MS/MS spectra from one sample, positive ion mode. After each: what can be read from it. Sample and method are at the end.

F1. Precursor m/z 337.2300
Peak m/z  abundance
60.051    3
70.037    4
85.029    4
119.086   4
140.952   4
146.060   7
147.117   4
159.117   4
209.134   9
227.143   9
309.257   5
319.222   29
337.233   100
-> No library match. Formula candidates: C19H33N2OS+ 0.08. By mass alone: 159.117 C12H15+, 147.117 C11H15+, 119.086 C9H11+, 85.029 C4H5O2+. Eluted at 4.8 min.

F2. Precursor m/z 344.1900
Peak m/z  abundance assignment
57.070    10        C4H9+
67.055    11        C5H7+
69.070    11        C5H9+
71.086    18        C5H11+
79.055    10        C6H7+
81.070    20        C6H9+
85.102    6         C6H13+
88.040    10        C3H6NO2+
93.070    15        C7H9+
95.086    17        C7H11+
96.045    17        C5H6NO+
99.027    6         C5H7S+
107.086   9         C8H11+
109.101   9         C8H13+
121.101   11        C9H13+
122.027   6         C3H8NO2S+
155.143   20        C10H19O+
161.133   10        C12H17+
163.148   13        C12H19+
222.186   61        C14H24NO+
223.170   27        C14H23O2+
228.049   30
239.146   23
240.196   61        C14H26NO2+
258.152   10        C13H24NO2S+ (loss of C4H6O2)
274.052   10
298.185   6         C16H28NO2S+ (loss of CH2O2)
344.190   100       precursor
-> Likely formula C17H29NO4S ([M+H]+, ion C17H30NO4S+). Class: Carboxylic acids and derivatives. Eluted at 4.7 min.

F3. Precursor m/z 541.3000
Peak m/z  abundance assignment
59.050    18        C3H7O+
70.066    16        C4H8N+
72.081    4         C4H10N+
84.081    5         C5H10N+
86.097    17        C5H12N+
116.071   49        C5H10NO2+
120.081   36
122.060   15        C7H8NO+
131.070   12        C6H11O3+
138.092   88        C8H12NO+
140.107   14        C8H14NO+
207.150   19        C12H19N2O+
235.145   16        C13H19N2O2+
251.176   100       C14H23N2O2+
252.180   12
263.139   19        C14H19N2O3+
279.171   65        C15H23N2O3+
426.241   36
541.299   39        precursor
-> Likely formula C29H40N4O6 ([M+H]+, ion C29H41N4O6+). Eluted at 4.7 min.

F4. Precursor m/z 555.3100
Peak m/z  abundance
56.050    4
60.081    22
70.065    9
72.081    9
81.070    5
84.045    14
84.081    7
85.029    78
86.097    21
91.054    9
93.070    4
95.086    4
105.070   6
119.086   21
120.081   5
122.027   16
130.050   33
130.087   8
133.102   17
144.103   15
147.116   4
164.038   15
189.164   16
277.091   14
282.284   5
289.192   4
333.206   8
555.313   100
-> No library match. Formula candidates: C28H47N2O7S+ 0.27. By mass alone: 144.103 C7H14NO2+, 133.102 C10H13+, 130.087 C6H12NO2+, 130.050 C5H8NO3+, 119.086 C9H11+, 105.070 C8H9+, 93.070 C7H9+, 91.054 C7H7+, 86.097 C5H12N+, 85.029 C4H5O2+, 84.081 C5H10N+, 84.045 C4H6NO+, 81.070 C6H9+, 72.081 C4H10N+, 70.065 C4H8N+, 60.081 C3H10N+, 56.050 C3H6N+. Often a marker: 86.097 (leucine or isoleucine immonium), 85.029 (the acylcarnitine marker), 84.045 (glutamate or glutamine fragment); isomers are possible. Eluted at 4.8 min.

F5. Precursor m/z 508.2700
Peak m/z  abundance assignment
81.070    5         C6H9+
95.086    6         C7H11+
123.117   5         C9H15+
126.022   47        C2H8NO3S+
135.118   6         C10H15+
149.133   5         C11H17+
151.076   100       C9H11O2+
177.128   4         C12H17O+
191.107   36        C12H15O2+
205.123   8         C13H17O2+
234.080   7         C9H16NO4S+
358.206   15        C18H32NO4S+
508.271   6         precursor
-> Likely formula C27H41NO6S ([M+H]+, ion C27H42NO6S+). Eluted at 4.8 min.
Structure candidates for C27H41NO6S [M+H]+, most likely first: CC(=CCCC1(C)CCc2cc(O)c(C)c(C)c2O1)CCC=C(C)CCC(=O)NCCS(=O)(=O)O (in silico) 0.21; none of these 0.79

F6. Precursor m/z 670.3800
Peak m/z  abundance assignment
56.050    8         C3H6N+
60.081    19        C3H10N+
70.065    30        C4H8N+
72.081    28        C4H10N+
84.045    14        C4H6NO+
84.081    21        C5H10N+
85.029    83        C4H5O2+
86.097    50        C5H12N+
110.071   19
120.081   17
123.044   60        C7H7O2+
129.102   16
136.076   12        C8H10NO+
144.102   4         C7H14NO2+
146.061   7         C9H8NO+
333.243   47        C21H33O3+
435.276   7         C25H39O6+
494.349   100       C28H48NO6+
495.352   13
670.381   19        precursor
-> Likely formula C34H55NO12 ([M+H]+, ion C34H56NO12+). A better scan would help confirm this. Eluted at 4.7 min.
Structure candidates for C34H55NO12 [M+H]+, most likely first: C[N+](C)(C)CC(CC(=O)[O-])OC(=O)CCCCCCCCCCCCCCc1cc(O)cc(OC2OC(C(=O)O)C(O)C(O)C2O)c1 (in silico) 0.18; none of these 0.82

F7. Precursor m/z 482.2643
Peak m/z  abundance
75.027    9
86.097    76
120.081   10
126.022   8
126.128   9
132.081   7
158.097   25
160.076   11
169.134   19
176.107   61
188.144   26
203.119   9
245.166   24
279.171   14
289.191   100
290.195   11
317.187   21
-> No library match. Formula candidates: C27H36N3O5+ 0.11. By mass alone: 169.134 C9H17N2O+, 158.097 C11H12N+, 132.081 C9H10N+, 126.128 C8H16N+, 86.097 C5H12N+. Often a marker: 86.097 (leucine or isoleucine immonium); isomers are possible. Eluted at 4.8 min.

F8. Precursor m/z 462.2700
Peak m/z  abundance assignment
81.070    17        C6H9+
84.081    6         C5H10N+
86.097    12        C5H12N+
95.086    11        C7H11+
119.086   10        C9H11+
126.022   100       C2H8NO3S+
131.086   6         C10H11+
133.101   11        C10H13+
145.101   13        C11H13+
147.117   12        C11H15+
157.102   7         C12H13+
159.118   15        C12H15+
171.117   7         C13H15+
173.133   10        C13H17+
185.133   15        C14H17+
199.149   27        C15H19+
208.065   29        C7H14NO4S+
209.133   38        C16H17+
211.148   13        C16H19+
213.164   20        C16H21+
227.144   36        C16H19O+
227.180   15        C17H23+
241.195   16        C18H25+
269.223   12
295.243   7         C22H31+
319.243   44        C24H31+
337.253   78        C24H33O+
462.268   84        precursor
-> Best ion formula, uncertain: C26H40NO4S+. Eluted at 4.7 min.

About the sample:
Organism or sample type: Mus musculus
MS platform: Q Exactive
Material: colon
Method: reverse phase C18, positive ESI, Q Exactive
Extract: methanol-water (1:1)
Dataset: ABX 3D Mouse Plates 1-16
MassIVE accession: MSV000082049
